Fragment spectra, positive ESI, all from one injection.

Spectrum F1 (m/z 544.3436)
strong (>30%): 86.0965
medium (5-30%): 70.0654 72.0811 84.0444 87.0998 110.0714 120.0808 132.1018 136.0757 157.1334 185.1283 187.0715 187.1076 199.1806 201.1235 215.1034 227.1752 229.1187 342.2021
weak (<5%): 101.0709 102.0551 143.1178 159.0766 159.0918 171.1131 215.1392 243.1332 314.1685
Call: Fragments with one fitting formula: 86.0965 C5H12N+, 84.0444 C4H6NO+, 72.0811 C4H10N+, 70.0654 C4H8N+. Often a marker: 86.0965 (leucine or isoleucine immonium), 70.0654 (proline immonium); isomers are possible. Retention time: 2.6 min.

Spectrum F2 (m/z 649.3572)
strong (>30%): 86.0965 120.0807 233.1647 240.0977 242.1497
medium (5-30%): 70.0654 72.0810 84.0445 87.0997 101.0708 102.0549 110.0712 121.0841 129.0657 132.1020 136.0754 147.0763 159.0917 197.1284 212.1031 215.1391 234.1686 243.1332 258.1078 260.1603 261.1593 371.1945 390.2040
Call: Ion formula probably C31H49N6O9+. This scan alone may not settle the call. Retention time: 2.6 min.
Peak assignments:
- 70.0654: C4H8N+
- 72.0810: C4H10N+
- 84.0445: C4H6NO+
- 86.0965: C5H12N+
- 101.0708: C4H9N2O+
- 102.0549: C4H8NO2+
- 110.0712: C5H8N3+
- 129.0657: C5H9N2O2+
- 132.1020: C6H14NO2+
- 136.0754: C8H10NO+
- 147.0763: C5H11N2O3+
- 159.0917: C10H11N2+
- 197.1284: C10H17N2O2+
- 212.1031: C9H14N3O3+
- 215.1391: C10H19N2O3+
- 233.1647: C14H21N2O+
- 240.0977: C10H14N3O4+
- 242.1497: C11H20N3O3+
- 243.1332: C11H19N2O4+
- 258.1078: C10H16N3O5+
- 260.1603: C11H22N3O4+
- 261.1593: C15H21N2O2+

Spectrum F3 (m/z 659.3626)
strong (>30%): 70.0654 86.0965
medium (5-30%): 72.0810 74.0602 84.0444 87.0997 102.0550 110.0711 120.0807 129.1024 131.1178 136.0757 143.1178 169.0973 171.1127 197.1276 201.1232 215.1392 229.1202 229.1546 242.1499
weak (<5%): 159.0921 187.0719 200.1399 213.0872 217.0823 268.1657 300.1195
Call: Ion formula probably C29H51N6O11+. The call may need more than this one scan. Retention time: 2.6 min.
Peak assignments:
- 70.0654: C4H8N+
- 72.0810: C4H10N+
- 74.0602: C3H8NO+
- 84.0444: C4H6NO+
- 86.0965: C5H12N+
- 102.0550: C4H8NO2+
- 110.0711: C5H8N3+
- 129.1024: C6H13N2O+
- 131.1178: C6H15N2O+
- 136.0757: C8H10NO+
- 143.1178: C7H15N2O+
- 159.0921: C10H11N2+
- 169.0973: C8H13N2O2+
- 171.1127: C8H15N2O2+
- 197.1276: C10H17N2O2+
- 200.1399: C9H18N3O2+
- 201.1232: C9H17N2O3+
- 215.1392: C10H19N2O3+
- 229.1202: C11H13N6+
- 229.1546: C11H21N2O3+
- 242.1499: C11H20N3O3+
- 300.1195: C12H18N3O6+

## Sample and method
Species: Mus musculus
Instrument: Q Exactive
Preparation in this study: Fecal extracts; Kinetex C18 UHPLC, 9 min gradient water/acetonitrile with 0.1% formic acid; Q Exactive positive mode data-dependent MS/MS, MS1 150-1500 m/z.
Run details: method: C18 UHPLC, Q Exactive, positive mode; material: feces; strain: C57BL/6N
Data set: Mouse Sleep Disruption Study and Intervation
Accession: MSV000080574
